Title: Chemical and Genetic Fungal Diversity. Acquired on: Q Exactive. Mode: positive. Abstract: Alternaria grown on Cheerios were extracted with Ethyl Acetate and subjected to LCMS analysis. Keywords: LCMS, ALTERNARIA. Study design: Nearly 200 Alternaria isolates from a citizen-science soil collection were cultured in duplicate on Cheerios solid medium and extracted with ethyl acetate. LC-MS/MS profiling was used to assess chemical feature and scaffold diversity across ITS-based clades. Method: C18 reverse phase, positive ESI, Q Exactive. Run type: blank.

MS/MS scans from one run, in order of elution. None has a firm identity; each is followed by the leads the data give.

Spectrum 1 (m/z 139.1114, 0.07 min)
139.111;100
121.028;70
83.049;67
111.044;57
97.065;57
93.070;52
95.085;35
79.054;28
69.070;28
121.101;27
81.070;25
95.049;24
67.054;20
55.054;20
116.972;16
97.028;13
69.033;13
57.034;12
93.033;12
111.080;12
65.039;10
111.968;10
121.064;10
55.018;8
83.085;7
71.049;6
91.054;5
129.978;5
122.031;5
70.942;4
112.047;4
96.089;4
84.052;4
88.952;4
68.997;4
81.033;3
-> Ion formula C9H15O+; adduct and structure open. Estimated probability 1.00.
Structure candidates for C9H14O [M+H]+, most likely first: 2,4-Nonadienal, CCCCC=CC=CC=O, p=0.25; none of these, p=0.75
Peak assignments: 139.111 precursor; 121.101 C9H13+ (loss of H2O); 111.080 C7H11O+ (loss of C2H4); 97.065 C6H9O+ (loss of C3H6); 95.085 C7H11+ (loss of C2H4O); 95.049 C6H7O+ (loss of C3H8); 93.070 C7H9+ (loss of C2H6O); 91.054 C7H7+ (loss of C2H8O); 83.085 C6H11+ (loss of C3H4O); 83.049 C5H7O+ (loss of C4H8); 81.070 C6H9+ (loss of C3H6O); 81.033 C5H5O+ (loss of C4H10); 79.054 C6H7+ (loss of C3H8O); 71.049 C4H7O+ (loss of C5H8); 69.070 C5H9+ (loss of C4H6O); 69.033 C4H5O+ (loss of C5H10); 67.054 C5H7+ (loss of C4H8O); 65.039 C5H5+ (loss of C4H10O); 57.034 C3H5O+ (loss of C6H10); 55.054 C4H7+ (loss of C5H8O); 55.018 C3H3O+ (loss of C6H12)

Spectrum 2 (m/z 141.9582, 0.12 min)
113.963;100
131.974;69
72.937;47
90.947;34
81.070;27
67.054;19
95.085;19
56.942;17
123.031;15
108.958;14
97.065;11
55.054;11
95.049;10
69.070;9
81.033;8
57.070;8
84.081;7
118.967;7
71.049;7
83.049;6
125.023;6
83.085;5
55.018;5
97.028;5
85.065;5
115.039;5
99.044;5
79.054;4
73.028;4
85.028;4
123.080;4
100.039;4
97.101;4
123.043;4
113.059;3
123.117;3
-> Likely inorganic or metal-containing ion. Estimated probability 0.80.

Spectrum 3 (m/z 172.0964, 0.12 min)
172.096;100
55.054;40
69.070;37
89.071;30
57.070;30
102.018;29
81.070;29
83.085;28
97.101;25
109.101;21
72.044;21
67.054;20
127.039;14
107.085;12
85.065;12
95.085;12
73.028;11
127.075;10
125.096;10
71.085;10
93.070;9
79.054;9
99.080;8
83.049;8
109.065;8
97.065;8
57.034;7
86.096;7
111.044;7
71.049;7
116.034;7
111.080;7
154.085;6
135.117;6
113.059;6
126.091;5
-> Likely formula C8H13NO3 ([M+H]+, ion C8H14NO3+). Estimated probability 0.83.
Peak assignments: 172.096 precursor; 154.085 C8H12NO2+ (loss of H2O); 127.075 C7H11O2+ (loss of CH3NO); 127.039 C6H7O3+ (loss of C2H7N); 126.091 C7H12NO+ (loss of CH2O2); 116.034 C4H6NO3+ (loss of C4H8); 113.059 C6H9O2+ (loss of C2H5NO); 111.080 C7H11O+ (loss of CH3NO2); 111.044 C6H7O2+ (loss of C2H7NO); 109.065 C7H9O+ (loss of CH5NO2); 102.018 C3H4NO3+ (loss of C5H10); 99.080 C6H11O+ (loss of C2H3NO2); 97.101 C7H13+ (loss of CHNO3); 97.065 C6H9O+ (loss of C2H5NO2); 95.085 C7H11+ (loss of CH3NO3); 93.070 C7H9+ (loss of CH5NO3); 86.096 C5H12N+ (loss of C3H2O3); 85.065 C5H9O+ (loss of C3H5NO2); 83.085 C6H11+ (loss of C2H3NO3); 83.049 C5H7O+ (loss of C3H7NO2); 81.070 C6H9+ (loss of C2H5NO3); 79.054 C6H7+ (loss of C2H7NO3); 73.028 C3H5O2+ (loss of C5H9NO); 72.044 C3H6NO+; 71.085 C5H11+; 71.049 C4H7O+; 69.070 C5H9+; 67.054 C5H7+; 57.070 C4H9+; 57.034 C3H5O+; 55.054 C4H7+

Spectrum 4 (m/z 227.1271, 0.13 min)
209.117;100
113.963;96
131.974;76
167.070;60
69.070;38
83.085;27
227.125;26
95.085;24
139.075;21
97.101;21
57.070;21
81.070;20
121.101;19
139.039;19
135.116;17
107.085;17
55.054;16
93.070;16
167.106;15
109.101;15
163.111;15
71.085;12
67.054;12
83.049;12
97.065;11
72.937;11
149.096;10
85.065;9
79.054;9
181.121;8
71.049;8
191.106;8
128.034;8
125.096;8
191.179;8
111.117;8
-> Likely formula C12H18O4 ([M+H]+, ion C12H19O4+). Estimated probability 0.77.
Peak assignments: 227.125 precursor; 209.117 C12H17O3+ (loss of H2O); 191.106 C12H15O2+ (loss of 2 H2O); 181.121 C11H17O2+ (loss of CH2O2); 167.106 C10H15O2+ (loss of C2H4O2); 167.070 C9H11O3+ (loss of C3H8O); 163.111 C11H15O+ (loss of CH2O2 + H2O); 149.096 C10H13O+ (loss of C2H6O3); 139.075 C8H11O2+ (loss of C4H8O2); 139.039 C7H7O3+ (loss of C5H12O); 135.116 C10H15+ (loss of C2H4O4); 125.096 C8H13O+; 121.101 C9H13+; 111.117 C8H15+; 109.101 C8H13+; 107.085 C8H11+; 97.101 C7H13+; 97.065 C6H9O+; 95.085 C7H11+; 93.070 C7H9+; 85.065 C5H9O+; 83.085 C6H11+; 83.049 C5H7O+; 81.070 C6H9+; 79.054 C6H7+; 71.085 C5H11+; 71.049 C4H7O+; 69.070 C5H9+; 67.054 C5H7+; 57.070 C4H9+; 55.054 C4H7+

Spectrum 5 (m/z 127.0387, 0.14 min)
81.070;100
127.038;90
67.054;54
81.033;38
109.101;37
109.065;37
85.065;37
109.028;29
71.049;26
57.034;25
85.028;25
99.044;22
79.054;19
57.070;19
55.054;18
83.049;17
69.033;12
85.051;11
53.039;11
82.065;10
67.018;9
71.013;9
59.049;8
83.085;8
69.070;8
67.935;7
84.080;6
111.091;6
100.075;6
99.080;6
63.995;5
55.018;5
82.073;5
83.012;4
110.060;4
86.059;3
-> Ion formula C6H7O3+; adduct and structure open. Estimated probability 1.00.
Peak assignments: 127.038 precursor; 109.028 C6H5O2+ (loss of H2O); 99.044 C5H7O2+ (loss of CO); 85.028 C4H5O2+ (loss of C2H2O); 83.049 C5H7O+ (loss of CO2); 83.012 C4H3O2+ (loss of C2H4O); 81.033 C5H5O+ (loss of CH2O2); 71.049 C4H7O+ (loss of C2O2); 71.013 C3H3O2+ (loss of C3H4O); 69.033 C4H5O+ (loss of C2H2O2); 67.018 C4H3O+ (loss of C2H4O2); 57.034 C3H5O+ (loss of C3H2O2); 55.054 C4H7+ (loss of C2O3); 55.018 C3H3O+ (loss of C3H4O2); 53.039 C4H5+ (loss of C2H2O3)

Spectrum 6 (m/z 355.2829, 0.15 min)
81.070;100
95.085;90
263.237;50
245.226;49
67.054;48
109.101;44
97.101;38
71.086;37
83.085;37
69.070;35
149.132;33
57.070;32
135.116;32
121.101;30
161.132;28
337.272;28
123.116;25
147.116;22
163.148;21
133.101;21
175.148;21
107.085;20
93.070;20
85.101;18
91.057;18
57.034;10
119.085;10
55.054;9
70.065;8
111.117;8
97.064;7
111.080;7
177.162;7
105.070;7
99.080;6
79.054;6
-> Likely formula C21H38O4 ([M+H]+, ion C21H39O4+). Estimated probability 0.97.
Peak assignments: 337.272 C21H37O3+ (loss of H2O); 263.237 C18H31O+ (loss of C3H8O3); 245.226 C18H29+; 175.148 C13H19+; 163.148 C12H19+; 161.132 C12H17+; 149.132 C11H17+; 147.116 C11H15+; 135.116 C10H15+; 133.101 C10H13+; 123.116 C9H15+; 121.101 C9H13+; 119.085 C9H11+; 111.117 C8H15+; 111.080 C7H11O+; 109.101 C8H13+; 107.085 C8H11+; 105.070 C8H9+; 99.080 C6H11O+; 97.101 C7H13+; 97.064 C6H9O+; 95.085 C7H11+; 93.070 C7H9+; 85.101 C6H13+; 83.085 C6H11+; 81.070 C6H9+; 79.054 C6H7+; 71.086 C5H11+; 69.070 C5H9+; 67.054 C5H7+; 57.070 C4H9+; 57.034 C3H5O+; 55.054 C4H7+

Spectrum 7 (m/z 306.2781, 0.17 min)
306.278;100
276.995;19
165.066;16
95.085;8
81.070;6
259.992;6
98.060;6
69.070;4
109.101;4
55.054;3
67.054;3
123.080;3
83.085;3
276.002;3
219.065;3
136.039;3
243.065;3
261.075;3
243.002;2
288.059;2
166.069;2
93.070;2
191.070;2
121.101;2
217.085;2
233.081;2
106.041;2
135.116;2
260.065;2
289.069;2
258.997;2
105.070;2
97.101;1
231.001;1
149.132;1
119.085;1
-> Ion formula probably C20H36NO+.

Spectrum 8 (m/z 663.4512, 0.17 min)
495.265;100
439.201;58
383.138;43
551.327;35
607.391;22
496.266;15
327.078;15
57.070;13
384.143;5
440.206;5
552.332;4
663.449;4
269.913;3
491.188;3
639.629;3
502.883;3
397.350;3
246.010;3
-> Likely Tris(2,4-di-tert-butylphenyl)phosphate, CC(C)(C)c1ccc(OP(=O)(Oc2ccc(C(C)(C)C)cc2C(C)(C)C)Oc2ccc(C(C)(C)C)cc2C(C)(C)C)c(C(C)(C)C)c1 or a close isomer (C42H63O4P, [M+H]+). Class: Organic phosphoric acids and derivatives. Estimated probability 0.74.
Structure candidates for C42H63O4P [M+H]+, most likely first: Tris(2,4-di-tert-butylphenyl)phosphate, CC(C)(C)c1ccc(OP(=O)(Oc2ccc(C(C)(C)C)cc2C(C)(C)C)Oc2ccc(C(C)(C)C)cc2C(C)(C)C)c(C(C)(C)C)c1, p=0.41; none of these, p=0.59
Peak assignments: 663.449 precursor; 607.391 C38H56O4P+ (loss of C4H8); 551.327 C34H48O4P+; 495.265 C30H40O4P+; 439.201 C26H32O4P+; 327.078 C18H16O4P+; 57.070 C4H9+

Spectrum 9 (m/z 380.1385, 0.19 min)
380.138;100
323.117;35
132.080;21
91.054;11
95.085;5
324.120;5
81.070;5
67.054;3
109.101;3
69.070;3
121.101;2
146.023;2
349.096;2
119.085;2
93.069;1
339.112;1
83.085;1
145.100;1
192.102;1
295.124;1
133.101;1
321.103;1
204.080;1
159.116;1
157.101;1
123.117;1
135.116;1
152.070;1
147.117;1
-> [M+H]+ of C24H17N3O2, probably Benzomalvin B, CN1C(=O)c2ccccc2-n2c(nc3ccccc3c2=O)C1=Cc1ccccc1. Class: Pyrimidodiazepines. Estimated probability 0.83.
Structure candidates for C24H17N3O2 [M+H]+, most likely first: Benzomalvin B, CN1C(=O)c2ccccc2-n2c(nc3ccccc3c2=O)C1=Cc1ccccc1, p=0.83; none of these, p=0.17
Peak assignments: 380.138 precursor; 349.096 C23H13N2O2+ (loss of CH5N); 339.112 C22H15N2O2+ (loss of C2H3N); 323.117 C22H15N2O+ (loss of C2H3NO); 132.080 C9H10N+; 93.069 C7H9+; 91.054 C7H7+ benzyl/tropylium; 81.070 C6H9+; 67.054 C5H7+

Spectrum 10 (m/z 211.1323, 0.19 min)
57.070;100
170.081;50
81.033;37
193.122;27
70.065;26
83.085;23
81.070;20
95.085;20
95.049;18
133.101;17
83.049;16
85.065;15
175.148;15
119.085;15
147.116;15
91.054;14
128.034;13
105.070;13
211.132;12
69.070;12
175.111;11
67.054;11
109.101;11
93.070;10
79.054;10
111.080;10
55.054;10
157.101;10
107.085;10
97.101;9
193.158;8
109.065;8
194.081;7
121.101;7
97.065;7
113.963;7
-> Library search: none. Formula: undetermined. Losses from the precursor: H2O to 193.122, 2 H2O to 175.111, CH2O2 + H2O to 147.116. Low-mass fragments fit 147.116 C11H15+, 133.101 C10H13+, 121.101 C9H13+, 119.085 C9H11+, 111.080 C7H11O+, 109.101 C8H13+, 109.065 C7H9O+, 107.085 C8H11+, 105.070 C8H9+, 97.101 C7H13+, 97.065 C6H9O+, 95.085 C7H11+, 95.049 C6H7O+, 93.070 C7H9+, 91.054 C7H7+, 85.065 C5H9O+, 83.085 C6H11+, 83.049 C5H7O+, 81.070 C6H9+, 81.033 C5H5O+, 79.054 C6H7+, 69.070 C5H9+, 67.054 C5H7+, 57.070 C4H9+, 55.054 C4H7+.

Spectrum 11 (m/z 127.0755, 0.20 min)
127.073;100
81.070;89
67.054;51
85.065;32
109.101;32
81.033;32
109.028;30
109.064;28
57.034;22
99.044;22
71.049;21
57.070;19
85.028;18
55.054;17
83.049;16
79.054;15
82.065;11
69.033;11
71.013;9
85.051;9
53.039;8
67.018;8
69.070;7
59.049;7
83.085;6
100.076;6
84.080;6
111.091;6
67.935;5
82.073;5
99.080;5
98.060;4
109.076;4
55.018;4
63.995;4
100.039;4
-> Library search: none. Formula: undetermined. Losses from the precursor: C2H2O to 85.065, CH2O2 to 81.070, C2H6O to 81.033, C2H4O2 to 67.054. Low-mass fragments fit 109.064 C7H9O+, 99.080 C6H11O+, 99.044 C5H7O2+, 85.065 C5H9O+, 85.028 C4H5O2+, 83.085 C6H11+, 83.049 C5H7O+, 82.065 C5H8N+, 81.070 C6H9+, 81.033 C5H5O+, 79.054 C6H7+, 71.049 C4H7O+, 71.013 C3H3O2+, 69.070 C5H9+, 69.033 C4H5O+, 67.054 C5H7+, 67.018 C4H3O+, 59.049 C3H7O+, 57.070 C4H9+, 57.034 C3H5O+, 55.054 C4H7+, 53.039 C4H5+.

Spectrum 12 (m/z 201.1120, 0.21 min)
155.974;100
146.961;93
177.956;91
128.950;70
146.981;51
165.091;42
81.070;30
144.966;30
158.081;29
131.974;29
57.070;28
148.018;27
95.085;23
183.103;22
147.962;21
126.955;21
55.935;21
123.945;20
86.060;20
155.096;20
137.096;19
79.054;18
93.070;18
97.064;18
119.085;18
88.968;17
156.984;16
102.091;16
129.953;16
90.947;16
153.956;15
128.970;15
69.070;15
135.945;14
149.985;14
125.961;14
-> Ion formula probably C10H17O4+. This scan alone may not settle the call. Much of the strong signal is not assigned to this ion.

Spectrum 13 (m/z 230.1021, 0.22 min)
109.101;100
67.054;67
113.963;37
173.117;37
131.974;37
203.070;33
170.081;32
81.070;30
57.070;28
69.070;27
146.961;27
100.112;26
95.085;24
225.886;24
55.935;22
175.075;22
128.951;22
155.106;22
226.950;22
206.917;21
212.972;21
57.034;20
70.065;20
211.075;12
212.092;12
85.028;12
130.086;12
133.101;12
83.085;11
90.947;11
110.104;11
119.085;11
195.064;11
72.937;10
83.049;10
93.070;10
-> Ion formula C10H16NO5+; adduct and structure open. This scan alone may not settle the call. Estimated probability 0.98.
Peak assignments: 212.092 C10H14NO4+ (loss of H2O); 195.064 C10H11O4+ (loss of H2O + NH3); 170.081 C8H12NO3+ (loss of C2H4O2); 155.106 C9H15O2+ (loss of CHNO3); 119.085 C9H11+; 109.101 C8H13+; 95.085 C7H11+; 93.070 C7H9+; 85.028 C4H5O2+; 83.085 C6H11+; 83.049 C5H7O+; 81.070 C6H9+; 69.070 C5H9+; 67.054 C5H7+; 57.070 C4H9+; 57.034 C3H5O+

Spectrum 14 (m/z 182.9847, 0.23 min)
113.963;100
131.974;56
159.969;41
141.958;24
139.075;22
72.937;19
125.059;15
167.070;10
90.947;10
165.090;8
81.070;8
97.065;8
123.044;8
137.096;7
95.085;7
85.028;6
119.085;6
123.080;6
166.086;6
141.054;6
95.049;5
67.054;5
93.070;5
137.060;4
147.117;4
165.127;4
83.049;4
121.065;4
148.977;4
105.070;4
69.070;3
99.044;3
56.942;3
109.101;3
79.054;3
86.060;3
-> Reads as iron adduct ion (FeC5H7N2O2+). This scan alone may not settle the call. Estimated probability 0.92.

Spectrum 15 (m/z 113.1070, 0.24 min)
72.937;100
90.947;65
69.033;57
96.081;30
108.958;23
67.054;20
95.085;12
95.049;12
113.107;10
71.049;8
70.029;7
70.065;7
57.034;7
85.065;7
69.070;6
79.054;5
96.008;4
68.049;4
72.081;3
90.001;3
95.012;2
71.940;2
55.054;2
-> Likely formula C6H12N2 ([M+H]+, ion C6H13N2+). Much of the strong signal is not assigned to this ion.

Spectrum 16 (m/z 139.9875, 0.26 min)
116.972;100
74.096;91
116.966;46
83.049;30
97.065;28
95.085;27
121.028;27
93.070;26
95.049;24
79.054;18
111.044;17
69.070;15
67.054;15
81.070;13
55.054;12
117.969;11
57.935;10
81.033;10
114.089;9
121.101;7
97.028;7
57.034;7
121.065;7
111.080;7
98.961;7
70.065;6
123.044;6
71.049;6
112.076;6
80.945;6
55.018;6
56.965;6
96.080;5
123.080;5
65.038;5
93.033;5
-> Likely inorganic or metal-containing ion. This scan alone may not settle the call. Estimated probability 0.78.
